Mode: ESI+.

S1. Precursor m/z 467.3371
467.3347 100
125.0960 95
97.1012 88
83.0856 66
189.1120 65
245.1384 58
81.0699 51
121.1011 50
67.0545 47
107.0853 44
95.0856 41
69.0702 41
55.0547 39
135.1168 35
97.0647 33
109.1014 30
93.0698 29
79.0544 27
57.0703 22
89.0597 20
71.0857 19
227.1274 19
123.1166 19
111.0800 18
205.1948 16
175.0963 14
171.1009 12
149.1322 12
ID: Main product ions: 189.1120 C9H17O4+, 125.0960 C8H13O+, 97.1012 C7H13+, 83.0856 C6H11+. Best ion formula, uncertain: C27H47O6+. Eluted at 7.8 min.

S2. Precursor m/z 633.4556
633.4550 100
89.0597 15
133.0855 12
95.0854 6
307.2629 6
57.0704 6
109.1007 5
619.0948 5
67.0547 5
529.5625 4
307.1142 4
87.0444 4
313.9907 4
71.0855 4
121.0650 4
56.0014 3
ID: Likely formula C32H66O10 ([M+Na]+, ion C32H66NaO10+). Likely class: Organooxygen compounds. This ion alone may not settle the call. Estimated probability 0.83. Eluted at 7.8 min.

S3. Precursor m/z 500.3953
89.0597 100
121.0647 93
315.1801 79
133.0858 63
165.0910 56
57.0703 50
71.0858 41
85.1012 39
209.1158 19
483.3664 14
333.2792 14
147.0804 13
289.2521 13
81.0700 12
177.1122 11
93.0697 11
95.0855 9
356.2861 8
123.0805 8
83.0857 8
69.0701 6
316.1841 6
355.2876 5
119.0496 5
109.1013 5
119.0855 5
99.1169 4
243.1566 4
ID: Peaks explained: 315.1801 C16H27O6+, 121.0647 C8H9O+. [M+NH4]+ of C28H50O6; a weak lead is CCCCCCCCCCCCc1ccc(OCCOCCOCCOCCOCCO)cc1 or something close to it. Likely class: Benzene and substituted derivatives. Estimated probability 0.51. Eluted at 7.8 min.
Candidates for C28H50O6 [M+NH4]+, with the chance of each: 0.17 CCCCCCCCCCCCc1ccc(OCCOCCOCCOCCOCCO)cc1; 0.05 CCCCCCCCCC(C)(C)c1ccc(OCCOCCOCCOCCOCCO)cc1 (in silico); 0.78 something else

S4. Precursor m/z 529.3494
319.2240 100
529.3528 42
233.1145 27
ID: Peaks explained: 319.2240 C18H32NaO3+, 233.1145 C12H18NaO3+. Best ion formula, uncertain: C30H50NaO6+. Estimated probability 0.71. Eluted at 7.9 min.

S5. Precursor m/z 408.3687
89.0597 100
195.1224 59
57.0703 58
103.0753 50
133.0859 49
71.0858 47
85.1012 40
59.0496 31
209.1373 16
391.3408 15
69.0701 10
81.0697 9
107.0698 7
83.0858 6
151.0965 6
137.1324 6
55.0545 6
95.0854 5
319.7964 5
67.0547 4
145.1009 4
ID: Main product ions: 195.1224 C8H19O5+, 103.0753 C5H11O2+, 71.0858 C5H11+, 57.0703 C4H9+. [M+NH4]+ of C22H46O5; a weak lead is 1-[2-[2-[2-(2-methoxyethoxy)ethoxy]ethoxy]ethoxy]tridecane, CCCCCCCCCCCCCOCCOCCOCCOCCOC or something close to it. Estimated probability 0.67. Eluted at 7.9 min.
Candidates for C22H46O5 [M+NH4]+, with the chance of each: 0.67 1-[2-[2-[2-(2-methoxyethoxy)ethoxy]ethoxy]ethoxy]tridecane, CCCCCCCCCCCCCOCCOCCOCCOCCOC; 0.05 2-[2-[2-(2-tetradecoxyethoxy)ethoxy]ethoxy]ethanol, CCCCCCCCCCCCCCOCCOCCOCCOCCO; 0.28 something else

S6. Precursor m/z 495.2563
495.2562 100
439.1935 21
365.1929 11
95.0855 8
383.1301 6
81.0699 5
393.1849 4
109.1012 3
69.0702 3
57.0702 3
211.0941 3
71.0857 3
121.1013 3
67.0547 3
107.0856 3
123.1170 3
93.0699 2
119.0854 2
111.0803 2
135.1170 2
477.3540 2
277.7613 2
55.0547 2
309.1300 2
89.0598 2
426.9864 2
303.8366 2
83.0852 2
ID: Likely formula C24H40O9 ([M+Na]+, ion C24H40NaO9+). This ion alone may not settle the call. Estimated probability 0.76. Eluted at 7.9 min.

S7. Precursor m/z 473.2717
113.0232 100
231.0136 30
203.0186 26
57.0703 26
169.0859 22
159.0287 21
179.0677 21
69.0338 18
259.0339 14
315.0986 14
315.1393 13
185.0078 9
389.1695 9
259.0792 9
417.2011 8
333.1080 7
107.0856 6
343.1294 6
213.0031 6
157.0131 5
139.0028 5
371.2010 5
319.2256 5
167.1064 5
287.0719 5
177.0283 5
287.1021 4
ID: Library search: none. Candidate ion formulas, none certain: C22H42NaO9+, score 0.21. Small ions: 169.0859 C9H13O3+, 159.0287 C6H7O5+, 113.0232 C5H5O3+, 69.0338 C4H5O+, 57.0703 C4H9+. Eluted at 7.9 min.

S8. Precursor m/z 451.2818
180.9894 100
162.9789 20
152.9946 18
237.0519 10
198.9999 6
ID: Main product ions: 237.0519 C8H14O6P+, 198.9999 C4H8O7P+, 180.9894 C4H6O6P+, 162.9789 C4H4O5P+, 152.9946 C3H6O5P+. Best ion formula, uncertain: C22H44O7P+. Estimated probability 0.50. Eluted at 7.9 min.

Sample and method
Source given for the study: environmental samples
Mass spectrometer: Q Exactive
Method: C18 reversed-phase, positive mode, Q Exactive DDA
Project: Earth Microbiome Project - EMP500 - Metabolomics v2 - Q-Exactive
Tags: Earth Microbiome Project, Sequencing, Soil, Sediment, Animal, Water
